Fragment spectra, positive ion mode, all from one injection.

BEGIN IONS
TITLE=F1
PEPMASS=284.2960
84.080 17 C5H10N+
102.092 9 C5H12NO+
116.110 6
167.141 7
188.973 10
284.297 100 precursor
END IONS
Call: Ion C18H38NO+, likely [M+H]+ of C18H37NO; structure open. It comes off at 305 s.
Structure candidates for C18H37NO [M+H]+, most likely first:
  4-dodecyl-2,6-dimethylmorpholine, CCCCCCCCCCCCN1CC(C)OC(C)C1 0.14
  other 0.86

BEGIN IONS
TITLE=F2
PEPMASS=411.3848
79.051 7
81.069 46 C6H9+
86.094 9
93.071 7 C7H9+
94.073 5
95.086 13 C7H11+
105.042 6
107.086 5 C8H11+
109.102 100 C8H13+
110.106 8
119.087 5 C9H11+
120.065 5
142.078 5
172.024 4
172.199 5
184.078 9
294.316 4
308.342 4
310.313 4
334.346 5
357.348 5 C26H45+ (loss of 3 H2O)
409.276 4
END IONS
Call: Ion formula probably C26H51O3+. It comes off at 283 s.

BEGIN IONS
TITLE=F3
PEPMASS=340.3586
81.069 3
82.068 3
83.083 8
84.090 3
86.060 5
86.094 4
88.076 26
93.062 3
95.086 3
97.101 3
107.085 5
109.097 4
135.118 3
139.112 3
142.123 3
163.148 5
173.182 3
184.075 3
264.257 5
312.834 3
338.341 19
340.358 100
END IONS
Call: Ion formula probably C22H46NO+. A better scan would help confirm this. It comes off at 307 s.

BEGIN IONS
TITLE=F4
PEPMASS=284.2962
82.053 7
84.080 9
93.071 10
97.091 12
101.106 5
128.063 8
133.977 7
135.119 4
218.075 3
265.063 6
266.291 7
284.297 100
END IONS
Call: Ion formula probably C18H38NO+. A better scan would help confirm this. It comes off at 310 s.

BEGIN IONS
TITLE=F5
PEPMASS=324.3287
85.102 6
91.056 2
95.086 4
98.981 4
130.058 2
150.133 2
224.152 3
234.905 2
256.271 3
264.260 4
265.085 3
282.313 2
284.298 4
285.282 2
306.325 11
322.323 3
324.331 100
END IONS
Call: Low-mass fragments fit 95.086 C7H11+, 85.102 C6H13+. It comes off at 276 s.

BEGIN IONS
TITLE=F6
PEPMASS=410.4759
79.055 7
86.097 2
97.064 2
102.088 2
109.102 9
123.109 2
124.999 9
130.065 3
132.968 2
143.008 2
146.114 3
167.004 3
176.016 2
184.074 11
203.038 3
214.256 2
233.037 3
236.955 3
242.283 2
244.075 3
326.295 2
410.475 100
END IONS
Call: Low-mass fragments fit 109.102 C8H13+, 86.097 C5H12N+, 79.055 C6H7+. It comes off at 291 s.

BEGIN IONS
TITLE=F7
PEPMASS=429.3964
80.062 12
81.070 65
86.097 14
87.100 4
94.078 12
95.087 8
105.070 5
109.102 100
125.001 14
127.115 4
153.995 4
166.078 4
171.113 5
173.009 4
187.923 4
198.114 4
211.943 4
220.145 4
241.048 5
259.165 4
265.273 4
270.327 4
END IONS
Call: Low-mass fragments fit 109.102 C8H13+, 95.087 C7H11+, 86.097 C5H12N+. It comes off at 282 s.

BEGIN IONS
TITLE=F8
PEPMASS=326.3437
81.070 12 C6H9+
83.086 15 C6H11+
88.076 6 C4H10NO+
94.072 5
98.107 5
114.092 6 C6H12NO+
129.832 6
135.119 8 C10H15+
158.152 8
182.191 8 C12H24N+
190.865 5
231.870 6
232.859 6
246.926 9
257.266 6
261.889 6
282.316 8 C19H40N+ (loss of C2H4O)
284.297 86 C18H38NO+ (loss of C3H6)
285.301 25
306.379 6
324.324 33
326.340 100 precursor
END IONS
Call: Ion C21H44NO+, likely [M+H]+ of C21H43NO; structure open. It comes off at 284 s.
Structure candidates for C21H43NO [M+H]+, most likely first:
  N-propyloctadecanamide, CCCCCCCCCCCCCCCCCC(=O)NCCC 0.15
  other 0.85

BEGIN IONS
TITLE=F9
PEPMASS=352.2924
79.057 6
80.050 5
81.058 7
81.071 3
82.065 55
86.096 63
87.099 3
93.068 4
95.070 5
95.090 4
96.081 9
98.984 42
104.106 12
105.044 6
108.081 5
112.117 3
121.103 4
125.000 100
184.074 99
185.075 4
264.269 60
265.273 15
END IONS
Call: Low-mass fragments fit 104.106 C5H14NO+, 86.096 C5H12N+, 80.050 C5H6N+. It comes off at 299 s.

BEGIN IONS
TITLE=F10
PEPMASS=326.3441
83.088 3
84.082 8 C5H10N+
85.087 4
88.078 4
92.072 4
95.089 2
97.102 4
110.067 5
112.115 3
112.997 5
126.132 4
144.137 3
173.921 4
200.202 3
201.131 4
266.286 9 C18H36N+ (loss of C3H8O)
267.285 3
284.298 100 C18H38NO+ (loss of C3H6)
285.297 14
286.306 3
324.329 15
326.344 85 precursor
END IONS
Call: Ion formula probably C21H44NO+. It comes off at 289 s.
Structure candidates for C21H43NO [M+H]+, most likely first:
  N-propyloctadecanamide, CCCCCCCCCCCCCCCCCC(=O)NCCC 0.19
  other 0.81

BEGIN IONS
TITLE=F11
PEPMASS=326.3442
79.055 3
81.080 4
82.067 3
83.088 10
84.081 5 C5H10N+
85.099 4
86.062 7
105.072 4
122.098 3
165.075 3
169.040 3
233.968 4
237.110 3
256.269 4
266.286 5 C18H36N+ (loss of C3H8O)
267.297 3
282.325 4
284.298 100 C18H38NO+ (loss of C3H6)
285.296 16
306.326 5
324.325 11
326.344 67 precursor
END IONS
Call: Ion C21H44NO+, likely [M+H]+ of C21H43NO; structure open. A better scan would help confirm this. It comes off at 290 s.
Structure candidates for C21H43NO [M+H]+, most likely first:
  N-propyloctadecanamide, CCCCCCCCCCCCCCCCCC(=O)NCCC 0.12
  other 0.88

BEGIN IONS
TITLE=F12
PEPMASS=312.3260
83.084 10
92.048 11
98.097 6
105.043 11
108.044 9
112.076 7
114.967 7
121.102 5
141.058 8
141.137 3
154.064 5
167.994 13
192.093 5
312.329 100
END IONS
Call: Ion formula probably C20H42NO+. A better scan would help confirm this. It comes off at 311 s.

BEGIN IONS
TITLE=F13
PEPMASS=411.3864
79.055 8 C6H7+
81.070 44 C6H9+
86.095 7
95.086 11 C7H11+
98.984 9
102.091 6
105.047 6
109.101 100 C8H13+
111.111 6
119.975 6
126.057 8
134.965 8
143.064 7
149.104 7
184.075 21
186.218 6
206.103 6
211.146 6
217.040 6
241.024 6
345.894 6
409.463 9
END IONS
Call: Ion formula probably C26H51O3+. A better scan would help confirm this. It comes off at 282 s.
Structure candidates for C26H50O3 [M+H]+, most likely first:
  4-(oxolan-2-yl)butan-2-yl octadecanoate, CCCCCCCCCCCCCCCCCC(=O)OC(C)CCC1CCCO1 0.07
  2-ethylhexyl 8-(3-octyloxiran-2-yl)octanoate, CCCCCCCCC1OC1CCCCCCCC(=O)OCC(CC)CCCC 0.03
  other 0.90

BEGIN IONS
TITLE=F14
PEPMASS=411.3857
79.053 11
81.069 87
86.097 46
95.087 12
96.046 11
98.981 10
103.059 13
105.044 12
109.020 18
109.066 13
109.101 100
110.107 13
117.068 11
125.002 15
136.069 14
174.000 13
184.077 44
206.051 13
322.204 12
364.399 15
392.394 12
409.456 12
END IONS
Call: Low-mass fragments fit 95.087 C7H11+, 86.097 C5H12N+. Often a marker: 86.097 (leucine or isoleucine immonium); isomers are possible. It comes off at 286 s.

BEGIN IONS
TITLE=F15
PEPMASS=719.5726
86.097 25 C5H12N+
104.107 2
125.000 20
184.075 100
185.078 5
END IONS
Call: Ion C39H80N2O7P+, likely [M+H]+ of C39H79N2O7P; structure open. It comes off at 290 s.

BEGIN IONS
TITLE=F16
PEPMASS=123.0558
79.057 9
80.050 82 C5H6N+ (loss of HNCO)
96.047 18
105.045 3
123.057 100 precursor
END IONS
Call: Likely Nicotinamide, NC(=O)c1cccnc1 (C6H6N2O, [M+H]+). Likely class: Pyridines and derivatives. It comes off at 297 s.
Structure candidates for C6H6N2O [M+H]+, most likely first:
  Nicotinamide, NC(=O)c1cccnc1 0.88
  Isonicotinamide, NC(=O)c1ccncc1 0.05
  other 0.07

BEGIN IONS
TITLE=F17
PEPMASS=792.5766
86.097 20 C5H12N+
125.001 15
184.075 100
185.078 5
END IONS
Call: Ion formula probably C42H83NO10P+. Another ion of the same compound would help confirm this. It comes off at 285 s.

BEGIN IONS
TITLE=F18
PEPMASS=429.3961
79.057 15
80.062 7
81.071 26 C6H9+
91.055 7 C7H7+
95.087 14 C7H11+
101.022 5 C4H5O3+
109.102 100 C8H13+
110.107 12
113.053 5
116.991 5
123.116 5 C9H15+
124.998 8
131.089 5
166.024 5
167.000 5
180.000 7
183.066 5
184.072 11
197.100 5
209.202 5
241.124 5
342.313 5
END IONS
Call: Ion formula probably C26H53O4+. A better scan would help confirm this. It comes off at 286 s.

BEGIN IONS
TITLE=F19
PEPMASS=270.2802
81.070 5 C6H9+
82.063 3
83.085 3 C6H11+
84.081 29 C5H10N+
93.072 3 C7H9+
95.084 5 C7H11+
98.094 4
110.098 4 C7H12N+
126.123 3
131.124 2
195.190 2
251.224 2
270.282 100 precursor
END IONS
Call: Ion C17H36NO+, likely [M+H]+ of C17H35NO; structure open. It comes off at 273 s.

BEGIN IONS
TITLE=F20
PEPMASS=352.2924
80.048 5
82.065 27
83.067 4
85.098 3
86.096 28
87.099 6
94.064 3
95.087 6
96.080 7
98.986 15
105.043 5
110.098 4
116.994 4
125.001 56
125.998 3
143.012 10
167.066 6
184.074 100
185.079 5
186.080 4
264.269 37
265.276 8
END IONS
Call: Low-mass fragments fit 95.087 C7H11+, 86.096 C5H12N+. It comes off at 301 s.

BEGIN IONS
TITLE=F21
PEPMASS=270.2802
79.053 6 C6H7+
81.070 13 C6H9+
82.066 3 C5H8N+
83.089 6
84.080 21 C5H10N+
88.076 2 C4H10NO+
91.054 2
95.085 2 C7H11+
97.101 2 C7H13+
107.086 4 C8H11+
171.015 2
210.228 3
228.237 1
239.257 2
244.307 2
252.271 6 C17H34N+ (loss of H2O)
253.260 2
270.281 100 precursor
END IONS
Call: Ion C17H36NO+, likely [M+H]+ of C17H35NO; structure open. It comes off at 271 s.

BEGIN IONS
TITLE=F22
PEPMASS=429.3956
79.053 9 C6H7+
81.070 56 C6H9+
85.027 6 C4H5O2+
86.095 6
94.074 8
95.085 12 C7H11+
97.102 12 C7H13+
105.070 5 C8H9+
109.102 100 C8H13+
110.107 12
111.109 6
114.066 6
129.073 5
140.988 10
159.081 7
176.928 6
184.075 12
185.012 6
208.938 5
236.063 6
344.304 8
408.461 6
END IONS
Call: Ion formula probably C26H53O4+. A better scan would help confirm this. It comes off at 285 s.

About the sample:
MS platform: maXis
Run type: pooled QC
Dataset: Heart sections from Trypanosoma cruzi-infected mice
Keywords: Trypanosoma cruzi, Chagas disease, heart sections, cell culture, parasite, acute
